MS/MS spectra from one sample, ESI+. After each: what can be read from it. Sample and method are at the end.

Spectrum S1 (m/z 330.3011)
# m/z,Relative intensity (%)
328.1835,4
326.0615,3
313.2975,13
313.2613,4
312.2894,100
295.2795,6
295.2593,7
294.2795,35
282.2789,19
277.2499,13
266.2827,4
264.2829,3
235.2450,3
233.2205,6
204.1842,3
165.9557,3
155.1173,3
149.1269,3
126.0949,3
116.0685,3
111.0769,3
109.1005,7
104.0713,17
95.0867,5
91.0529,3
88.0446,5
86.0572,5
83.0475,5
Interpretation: Likely formula C19H39NO3 ([M+H]+, ion C19H40NO3+). (p = 0.82). tR 4.1 min.
Peak assignments: 104.0713 C4H10NO2+; 109.1005 C8H13+; 266.2827 C18H36N+; 282.2789 C18H36NO+; 294.2795 C19H36NO+; 312.2894 C19H38NO2+

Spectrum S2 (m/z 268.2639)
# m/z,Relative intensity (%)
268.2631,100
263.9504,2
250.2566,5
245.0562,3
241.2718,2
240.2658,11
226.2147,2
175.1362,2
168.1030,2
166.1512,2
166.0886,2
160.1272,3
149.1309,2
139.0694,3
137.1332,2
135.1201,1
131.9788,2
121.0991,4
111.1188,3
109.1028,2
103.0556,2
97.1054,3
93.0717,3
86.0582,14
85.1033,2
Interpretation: Likely formula C17H33NO ([M+H]+, ion C17H34NO+). tR 4.0 min.

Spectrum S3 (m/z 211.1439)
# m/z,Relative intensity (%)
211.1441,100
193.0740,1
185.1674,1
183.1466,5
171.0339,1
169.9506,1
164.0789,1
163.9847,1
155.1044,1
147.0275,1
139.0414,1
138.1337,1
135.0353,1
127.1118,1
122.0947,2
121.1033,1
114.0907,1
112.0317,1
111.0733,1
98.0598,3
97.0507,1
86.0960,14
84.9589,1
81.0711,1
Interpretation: Likely formula C11H18N2O2 ([M+H]+, ion C11H19N2O2+). Likely class: Carboxylic acids and derivatives. (p = 0.78). tR 3.8 min.
Peak assignments: 86.0960 C5H12N+; 98.0598 C5H8NO+; 114.0907 C6H12NO+; 127.1118 C8H15O+; 211.1441 C11H19N2O2+ precursor

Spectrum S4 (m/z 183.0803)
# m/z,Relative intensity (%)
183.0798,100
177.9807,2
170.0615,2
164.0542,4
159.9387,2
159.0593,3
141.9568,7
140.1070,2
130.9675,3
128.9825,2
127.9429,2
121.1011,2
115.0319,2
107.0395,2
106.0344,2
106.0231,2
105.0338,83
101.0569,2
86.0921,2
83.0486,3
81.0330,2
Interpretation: Likely formula C13H10O ([M+H]+, ion C13H11O+). A better scan would help confirm this. (p = 0.71). tR 3.8 min.
Chance of each structure for C13H10O [M+H]+: Benzophenone, O=C(c1ccccc1)c1ccccc1 0.20; other 0.80
Peak assignments: 105.0338 C7H5O+; 183.0798 C13H11O+ precursor

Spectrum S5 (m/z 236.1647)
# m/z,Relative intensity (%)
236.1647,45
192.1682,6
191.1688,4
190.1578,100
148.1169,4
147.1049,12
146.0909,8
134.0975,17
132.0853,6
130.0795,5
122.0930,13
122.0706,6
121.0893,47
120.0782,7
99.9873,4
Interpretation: Likely formula C14H21NO2 ([M+H]+, ion C14H22NO2+). A better scan would help confirm this. (p = 0.83). tR 3.9 min.
Peak assignments: 121.0893 C8H11N+•; 134.0975 C9H12N+; 147.1049 C10H13N+•; 190.1578 C13H20N+; 236.1647 C14H22NO2+ precursor

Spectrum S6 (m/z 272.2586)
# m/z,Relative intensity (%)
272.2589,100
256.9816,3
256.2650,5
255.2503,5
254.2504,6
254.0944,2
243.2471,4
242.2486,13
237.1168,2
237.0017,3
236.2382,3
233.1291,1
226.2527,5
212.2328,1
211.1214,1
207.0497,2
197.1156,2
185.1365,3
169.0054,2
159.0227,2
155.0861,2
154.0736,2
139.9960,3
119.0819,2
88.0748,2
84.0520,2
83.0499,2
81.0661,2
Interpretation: Likely formula C16H33NO2 ([M+H]+, ion C16H34NO2+). tR 3.8 min.

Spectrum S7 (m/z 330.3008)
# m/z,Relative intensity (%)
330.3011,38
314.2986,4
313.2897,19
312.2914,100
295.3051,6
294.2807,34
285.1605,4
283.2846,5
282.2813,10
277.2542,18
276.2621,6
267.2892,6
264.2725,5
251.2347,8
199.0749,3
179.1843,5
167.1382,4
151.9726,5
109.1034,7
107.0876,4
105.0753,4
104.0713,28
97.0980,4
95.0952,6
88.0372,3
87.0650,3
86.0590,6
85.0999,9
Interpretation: Likely formula C19H39NO3 ([M+H]+, ion C19H40NO3+). (p = 0.80). tR 4.1 min.
Peak assignments: 85.0999 C6H13+; 86.0590 C4H8NO+; 104.0713 C4H10NO2+; 251.2347 C17H31O+; 277.2542 C19H33O+; 294.2807 C19H36NO+; 312.2914 C19H38NO2+; 330.3011 C19H40NO3+ precursor

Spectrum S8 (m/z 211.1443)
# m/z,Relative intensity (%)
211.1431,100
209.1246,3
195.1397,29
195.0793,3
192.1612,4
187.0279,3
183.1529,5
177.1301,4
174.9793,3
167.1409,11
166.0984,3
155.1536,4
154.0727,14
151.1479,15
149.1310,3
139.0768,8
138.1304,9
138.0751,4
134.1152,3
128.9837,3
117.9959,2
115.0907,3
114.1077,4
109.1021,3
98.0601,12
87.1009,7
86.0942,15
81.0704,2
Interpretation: Tentative composition C11H19N2O2+. tR 3.7 min.

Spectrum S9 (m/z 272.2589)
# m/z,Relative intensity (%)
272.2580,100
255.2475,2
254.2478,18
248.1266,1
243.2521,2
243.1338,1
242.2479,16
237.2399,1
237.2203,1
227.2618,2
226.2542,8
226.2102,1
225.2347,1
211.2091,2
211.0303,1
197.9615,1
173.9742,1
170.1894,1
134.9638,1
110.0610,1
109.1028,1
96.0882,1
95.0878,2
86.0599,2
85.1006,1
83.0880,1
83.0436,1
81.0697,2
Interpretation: Tentatively 3-dehydrohexadecasphinganine, CCCCCCCCCCCCCC(=O)C(N)CO or a related isomer (C16H33NO2, [M+H]+). (p = 0.51). tR 3.9 min.
Chance of each structure for C16H33NO2 [M+H]+: 3-dehydrohexadecasphinganine, CCCCCCCCCCCCCC(=O)C(N)CO 0.51; other 0.49
Peak assignments: 81.0697 C6H9+; 85.1006 C6H13+; 86.0599 C4H8NO+; 170.1894 C11H24N+; 226.2542 C15H32N+; 237.2203 C16H29O+; 242.2479 C15H32NO+; 254.2478 C16H32NO+; 272.2580 C16H34NO2+ precursor

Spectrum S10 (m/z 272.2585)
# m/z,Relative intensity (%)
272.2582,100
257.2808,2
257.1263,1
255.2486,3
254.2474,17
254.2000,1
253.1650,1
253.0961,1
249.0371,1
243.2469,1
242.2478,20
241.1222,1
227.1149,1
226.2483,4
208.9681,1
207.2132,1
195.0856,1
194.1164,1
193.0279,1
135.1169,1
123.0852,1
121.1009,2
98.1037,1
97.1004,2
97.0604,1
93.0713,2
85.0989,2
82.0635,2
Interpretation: Likely formula C16H33NO2 ([M+H]+, ion C16H34NO2+). (p = 0.76). tR 3.8 min.
Peak assignments: 97.1004 C7H13+; 121.1009 C9H13+; 135.1169 C10H15+; 242.2478 C15H32NO+; 254.2474 C16H32NO+; 272.2582 C16H34NO2+ precursor

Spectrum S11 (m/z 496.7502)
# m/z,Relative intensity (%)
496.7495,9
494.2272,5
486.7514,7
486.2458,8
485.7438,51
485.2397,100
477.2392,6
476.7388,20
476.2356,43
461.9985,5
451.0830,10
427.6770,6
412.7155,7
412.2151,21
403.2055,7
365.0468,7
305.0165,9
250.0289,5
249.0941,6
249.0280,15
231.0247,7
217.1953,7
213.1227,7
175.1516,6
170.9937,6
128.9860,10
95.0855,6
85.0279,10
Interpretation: Low-mass fragments fit 95.0855 C7H11+, 85.0279 C4H5O2+. No formula scored well. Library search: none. tR 3.7 min.

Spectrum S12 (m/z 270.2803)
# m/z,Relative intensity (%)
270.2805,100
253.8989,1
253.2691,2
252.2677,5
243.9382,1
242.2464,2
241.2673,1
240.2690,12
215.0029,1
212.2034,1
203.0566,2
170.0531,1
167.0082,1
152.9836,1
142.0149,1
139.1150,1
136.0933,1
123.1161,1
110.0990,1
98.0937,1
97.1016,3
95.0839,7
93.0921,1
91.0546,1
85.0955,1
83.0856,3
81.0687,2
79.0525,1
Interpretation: Likely formula C17H35NO ([M+H]+, ion C17H36NO+). (p = 0.76). tR 3.9 min.
Peak assignments: 81.0687 C6H9+; 83.0856 C6H11+; 97.1016 C7H13+; 123.1161 C9H15+; 240.2690 C16H34N+; 242.2464 C15H32NO+; 252.2677 C17H34N+; 270.2805 C17H36NO+ precursor

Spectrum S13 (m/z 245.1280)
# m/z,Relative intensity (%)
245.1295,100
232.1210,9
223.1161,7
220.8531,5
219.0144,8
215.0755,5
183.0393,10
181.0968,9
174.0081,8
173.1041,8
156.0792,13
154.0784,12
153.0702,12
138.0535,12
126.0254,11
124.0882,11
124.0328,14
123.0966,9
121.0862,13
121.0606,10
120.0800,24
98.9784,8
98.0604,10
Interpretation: Tentatively cyclo(L-Phe-D-Pro), O=C1NC(Cc2ccccc2)C(=O)N2CCCC12 or a related isomer (C14H16N2O2, [M+H]+). tR 4.1 min.

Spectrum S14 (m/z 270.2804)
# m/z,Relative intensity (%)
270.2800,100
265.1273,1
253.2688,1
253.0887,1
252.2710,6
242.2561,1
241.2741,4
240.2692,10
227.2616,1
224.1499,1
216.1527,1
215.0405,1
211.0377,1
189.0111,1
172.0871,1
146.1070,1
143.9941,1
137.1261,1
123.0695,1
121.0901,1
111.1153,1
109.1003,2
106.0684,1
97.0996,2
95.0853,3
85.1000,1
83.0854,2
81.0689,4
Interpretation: Likely formula C17H35NO ([M+H]+, ion C17H36NO+). (p = 0.79). tR 3.9 min.
Peak assignments: 81.0689 C6H9+; 83.0854 C6H11+; 85.1000 C6H13+; 95.0853 C7H11+; 109.1003 C8H13+; 240.2692 C16H34N+; 270.2800 C17H36NO+ precursor

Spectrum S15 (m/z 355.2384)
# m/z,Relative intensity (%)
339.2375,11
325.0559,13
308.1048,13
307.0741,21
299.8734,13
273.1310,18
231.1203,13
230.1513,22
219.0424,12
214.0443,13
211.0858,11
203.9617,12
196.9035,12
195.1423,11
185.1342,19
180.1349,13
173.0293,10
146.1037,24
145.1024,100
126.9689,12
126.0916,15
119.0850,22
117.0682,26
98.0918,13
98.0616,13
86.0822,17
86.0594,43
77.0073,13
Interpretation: Tentative composition C22H31N2O2+. A better scan would help confirm this. Much of the strong signal is not assigned to this ion. tR 3.8 min.

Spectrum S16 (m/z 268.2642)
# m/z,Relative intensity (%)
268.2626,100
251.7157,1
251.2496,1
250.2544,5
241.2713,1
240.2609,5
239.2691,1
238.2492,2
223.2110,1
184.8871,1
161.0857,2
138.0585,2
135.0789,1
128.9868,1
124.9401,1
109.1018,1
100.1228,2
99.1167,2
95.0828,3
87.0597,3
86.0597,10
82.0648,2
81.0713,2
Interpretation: Tentative composition C17H34NO+. tR 4.1 min.

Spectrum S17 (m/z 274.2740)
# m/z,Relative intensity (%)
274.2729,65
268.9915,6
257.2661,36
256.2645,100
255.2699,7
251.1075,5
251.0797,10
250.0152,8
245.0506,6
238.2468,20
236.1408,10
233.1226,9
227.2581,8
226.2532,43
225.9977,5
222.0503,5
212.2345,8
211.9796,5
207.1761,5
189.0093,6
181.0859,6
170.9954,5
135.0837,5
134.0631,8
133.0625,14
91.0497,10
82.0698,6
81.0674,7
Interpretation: Likely formula C16H35NO2 ([M+H]+, ion C16H36NO2+). (p = 0.82). tR 3.7 min.
Peak assignments: 226.2532 C15H32N+; 256.2645 C16H34NO+; 274.2729 C16H36NO2+ precursor

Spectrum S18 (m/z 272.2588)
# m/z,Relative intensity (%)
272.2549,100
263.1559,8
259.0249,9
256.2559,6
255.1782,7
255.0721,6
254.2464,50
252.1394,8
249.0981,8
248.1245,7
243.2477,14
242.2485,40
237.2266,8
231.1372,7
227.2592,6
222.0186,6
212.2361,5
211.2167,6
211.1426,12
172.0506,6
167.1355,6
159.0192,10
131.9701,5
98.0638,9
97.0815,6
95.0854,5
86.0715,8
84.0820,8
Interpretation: Mass differences fit CH2O to 242.2485, C2H4O2 to 212.2361. Tentative formulas, best first: C16H34NO2+, score 0.75. Top candidate: [M+H]+ of C16H33NO2. Under C16H34NO2+: peaks explained: 254.2464 C16H32NO+, 242.2485 C15H32NO+, 212.2361 C14H30N+, 95.0854 C7H11+. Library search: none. tR 3.8 min.

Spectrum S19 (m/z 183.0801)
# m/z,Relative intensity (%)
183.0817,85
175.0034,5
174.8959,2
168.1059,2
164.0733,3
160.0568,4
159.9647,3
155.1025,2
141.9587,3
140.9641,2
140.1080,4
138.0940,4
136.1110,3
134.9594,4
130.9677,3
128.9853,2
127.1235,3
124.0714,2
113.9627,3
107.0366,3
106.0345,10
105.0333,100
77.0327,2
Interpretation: [M+H]+ of C13H10O, probably Benzophenone, O=C(c1ccccc1)c1ccccc1. A better scan would help confirm this. (p = 0.86). tR 3.8 min.
Chance of each structure for C13H10O [M+H]+: Benzophenone, O=C(c1ccccc1)c1ccccc1 0.86; other 0.14
Peak assignments: 105.0333 C7H5O+ benzoyl; 183.0817 C13H11O+ precursor

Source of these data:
Organism listed for the study: Homo sapiens
MS platform: maXis
Setting: anaerobic
Material: culture supernatant
Strain: Bacteroides salyersiae CL02T12C01
Medium: tryptic soy broth
Method: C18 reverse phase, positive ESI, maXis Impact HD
Extract: SPE, 100% methanol elution
Dataset: HMP cultures full set
MassIVE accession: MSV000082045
